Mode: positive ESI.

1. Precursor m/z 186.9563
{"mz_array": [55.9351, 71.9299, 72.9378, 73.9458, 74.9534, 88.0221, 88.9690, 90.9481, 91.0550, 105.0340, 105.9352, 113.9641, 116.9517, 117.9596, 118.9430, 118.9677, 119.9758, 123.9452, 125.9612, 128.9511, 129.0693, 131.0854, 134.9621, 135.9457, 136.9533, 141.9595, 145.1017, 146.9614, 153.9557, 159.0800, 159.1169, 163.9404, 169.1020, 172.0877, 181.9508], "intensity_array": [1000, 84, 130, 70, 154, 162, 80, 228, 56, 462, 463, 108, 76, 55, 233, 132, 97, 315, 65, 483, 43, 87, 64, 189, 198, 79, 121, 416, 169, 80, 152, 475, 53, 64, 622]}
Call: Reads as inorganic or metal-containing ion. Retention time: 8.3 min.

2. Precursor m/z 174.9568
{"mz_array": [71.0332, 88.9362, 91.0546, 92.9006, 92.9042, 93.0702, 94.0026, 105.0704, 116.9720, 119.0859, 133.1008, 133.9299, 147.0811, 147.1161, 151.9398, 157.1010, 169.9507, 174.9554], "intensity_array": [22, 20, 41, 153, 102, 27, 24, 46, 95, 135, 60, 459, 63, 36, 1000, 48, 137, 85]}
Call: Reads as inorganic or metal-containing ion. Retention time: 8.3 min.

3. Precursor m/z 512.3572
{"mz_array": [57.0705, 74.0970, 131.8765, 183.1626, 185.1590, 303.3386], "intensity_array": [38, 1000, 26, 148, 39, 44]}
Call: Ranked ion formulas (unconfirmed): C28H50NO7+ 0.22. Small ions: 74.0970 C4H12N+. Retention time: 8.5 min.

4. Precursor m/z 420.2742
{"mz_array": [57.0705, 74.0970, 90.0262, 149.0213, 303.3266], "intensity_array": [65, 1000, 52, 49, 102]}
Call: Ion formula probably C24H38NO5+. A better scan would help confirm this. Retention time: 8.7 min.
Assigned peaks: 57.0705: C4H9+; 74.0970: C4H12N+

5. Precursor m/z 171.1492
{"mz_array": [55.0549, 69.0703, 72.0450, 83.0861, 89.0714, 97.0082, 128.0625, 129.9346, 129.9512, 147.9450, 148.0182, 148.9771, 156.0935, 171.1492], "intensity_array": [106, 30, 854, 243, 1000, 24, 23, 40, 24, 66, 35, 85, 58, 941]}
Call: C9H19N2O+; most likely C9H18N2O as [M+H]+. No structure assigned. Retention time: 8.4 min.
Assigned peaks: 55.0549: C4H7+ (C5H12N2O lost); 72.0450: C3H6NO+ (C6H13N lost); 83.0861: C6H11+ (C3H8N2O lost); 89.0714: C3H9N2O+ (C6H10 lost); 171.1492: precursor
Chance of each structure for C9H18N2O [M+H]+: 0.14 3-Cyclohexyl-1,1-dimethylurea, CN(C)C(=O)NC1CCCCC1; 0.86 not listed

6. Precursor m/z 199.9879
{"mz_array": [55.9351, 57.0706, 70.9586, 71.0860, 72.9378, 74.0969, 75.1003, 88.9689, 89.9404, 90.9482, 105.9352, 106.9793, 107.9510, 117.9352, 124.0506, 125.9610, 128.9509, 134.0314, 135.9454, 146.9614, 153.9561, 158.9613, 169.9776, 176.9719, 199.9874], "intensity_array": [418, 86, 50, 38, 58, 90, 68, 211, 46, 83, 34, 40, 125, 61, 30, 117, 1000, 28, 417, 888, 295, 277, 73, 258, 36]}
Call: Reads as inorganic or metal-containing ion. Retention time: 8.5 min.

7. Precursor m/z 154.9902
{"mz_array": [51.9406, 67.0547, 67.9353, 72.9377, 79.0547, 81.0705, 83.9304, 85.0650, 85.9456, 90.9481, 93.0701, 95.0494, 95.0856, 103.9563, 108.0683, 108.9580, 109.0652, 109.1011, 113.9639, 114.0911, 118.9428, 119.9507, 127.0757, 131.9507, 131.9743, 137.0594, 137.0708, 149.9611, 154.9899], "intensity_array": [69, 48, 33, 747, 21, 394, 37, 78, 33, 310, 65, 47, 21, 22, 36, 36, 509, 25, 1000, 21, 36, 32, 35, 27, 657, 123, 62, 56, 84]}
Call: Likely iron adduct ion: FeC4H7N2O+. Retention time: 8.5 min.

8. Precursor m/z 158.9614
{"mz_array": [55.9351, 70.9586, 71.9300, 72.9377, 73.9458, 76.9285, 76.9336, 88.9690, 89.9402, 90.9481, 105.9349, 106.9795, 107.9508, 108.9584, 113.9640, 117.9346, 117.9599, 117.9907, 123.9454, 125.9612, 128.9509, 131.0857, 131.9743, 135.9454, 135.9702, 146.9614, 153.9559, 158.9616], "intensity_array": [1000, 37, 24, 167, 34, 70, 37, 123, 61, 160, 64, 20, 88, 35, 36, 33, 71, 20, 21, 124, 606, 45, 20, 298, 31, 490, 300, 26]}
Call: Reads as inorganic or metal-containing ion. Retention time: 8.4 min.

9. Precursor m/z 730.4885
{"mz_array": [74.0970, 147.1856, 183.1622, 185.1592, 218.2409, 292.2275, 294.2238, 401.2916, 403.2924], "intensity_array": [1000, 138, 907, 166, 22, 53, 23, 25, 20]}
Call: Ranked ion formulas (unconfirmed): C42H68NO9+ 0.58. If right, neutral C42H67NO9, [M+H]+. Assuming C42H68NO9+: assigned ions: 292.2275 C18H30NO2+, 74.0970 C4H12N+. Retention time: 8.5 min.

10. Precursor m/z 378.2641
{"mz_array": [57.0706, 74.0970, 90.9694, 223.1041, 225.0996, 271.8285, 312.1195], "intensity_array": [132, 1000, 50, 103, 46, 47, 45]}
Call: Ion formula probably C22H36NO4+. Retention time: 8.3 min.
Assigned peaks: 57.0706: C4H9+; 74.0970: C4H12N+
Chance of each structure for C22H35NO4 [M+H]+: 0.46 4-[11-(butylamino)-11-oxoundecoxy]benzoic acid, CCCCNC(=O)CCCCCCCCCCOc1ccc(C(=O)O)cc1; 0.54 not listed

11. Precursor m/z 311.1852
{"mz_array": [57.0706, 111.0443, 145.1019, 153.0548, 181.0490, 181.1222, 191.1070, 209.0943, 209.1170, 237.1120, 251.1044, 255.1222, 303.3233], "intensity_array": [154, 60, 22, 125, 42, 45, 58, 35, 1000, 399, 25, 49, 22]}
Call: C17H27O5+; most likely C17H26O5 as [M+H]+. No structure assigned. Retention time: 8.6 min.
Assigned peaks: 57.0706: C4H9+; 111.0443: C6H7O2+; 153.0548: C8H9O3+ (C9H18O2 lost); 181.1222: C11H17O2+ (C6H10O3 lost); 191.1070: C12H15O2+ (C5H12O3 lost); 209.1170: C12H17O3+ (C5H10O2 lost); 237.1120: C13H17O4+ (C4H10O lost)

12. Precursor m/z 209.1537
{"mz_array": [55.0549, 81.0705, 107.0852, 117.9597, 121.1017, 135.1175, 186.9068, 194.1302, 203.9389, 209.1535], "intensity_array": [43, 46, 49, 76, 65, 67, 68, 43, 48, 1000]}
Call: Composition C13H21O2+; not identified further. Retention time: 8.3 min.
Assigned peaks: 55.0549: C4H7+ (C9H14O2 lost); 81.0705: C6H9+ (C7H12O2 lost); 107.0852: C8H11+ (C5H10O2 lost); 121.1017: C9H13+ (C4H8O2 lost); 135.1175: C10H15+ (C3H6O2 lost); 194.1302: C12H18O2+•; 209.1535: precursor
Chance of each structure for C13H20O2 [M+H]+: 0.27 Carvyl propionate, C=C(C)C1CC=C(C)C(OC(=O)CC)C1; 0.10 (5alpha,8beta,9beta)-5,9-Epoxy-3,6-megastigmadien-8-ol, CC1OC2(C)C=CCC(C)(C)C2=CC1O; 0.07 CCOC(=O)C12CCCC1C1CCC2C1; 0.56 not listed

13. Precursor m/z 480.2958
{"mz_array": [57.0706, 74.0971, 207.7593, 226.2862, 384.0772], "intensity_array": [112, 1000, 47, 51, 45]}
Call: Ion formula probably C26H42NO7+. A better scan would help confirm this. Retention time: 8.3 min.
Assigned peaks: 57.0706: C4H9+; 74.0971: C4H12N+

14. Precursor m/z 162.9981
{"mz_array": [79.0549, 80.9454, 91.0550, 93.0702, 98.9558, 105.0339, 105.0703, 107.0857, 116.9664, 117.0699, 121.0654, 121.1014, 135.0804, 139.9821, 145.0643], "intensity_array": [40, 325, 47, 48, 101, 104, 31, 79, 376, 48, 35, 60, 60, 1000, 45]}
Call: Reads as inorganic or metal-containing ion. A better scan would help confirm this. Retention time: 8.6 min.

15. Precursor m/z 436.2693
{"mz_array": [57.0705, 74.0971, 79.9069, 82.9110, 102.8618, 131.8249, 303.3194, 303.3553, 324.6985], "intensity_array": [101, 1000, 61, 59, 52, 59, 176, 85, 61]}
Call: Ranked ion formulas (unconfirmed): C24H38NO6+ 0.32. Small ions: 74.0971 C4H12N+, 57.0705 C4H9+. Retention time: 8.5 min.

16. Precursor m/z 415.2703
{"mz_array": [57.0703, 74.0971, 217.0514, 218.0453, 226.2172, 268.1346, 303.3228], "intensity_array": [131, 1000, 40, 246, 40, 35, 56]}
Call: Ranked ion formulas (unconfirmed): C23H35N4O3+ 0.53. If right, neutral C23H34N4O3, [M+H]+. Assuming C23H35N4O3+: assigned ions: 226.2172 C14H28NO+, 74.0971 C4H12N+, 57.0703 C4H9+. Retention time: 8.5 min.

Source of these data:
Source given for the study: environmental samples
Acquired on: Q Exactive
This injection: method: LC-MS/MS positive mode, Q Exactive; material: seawater dissolved organic matter (PPL extract); setting: CTD cast seawater
Project: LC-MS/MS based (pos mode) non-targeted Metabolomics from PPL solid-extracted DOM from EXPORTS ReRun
Keywords: dom, EXPORTS, Marine Metabolomics
MassIVE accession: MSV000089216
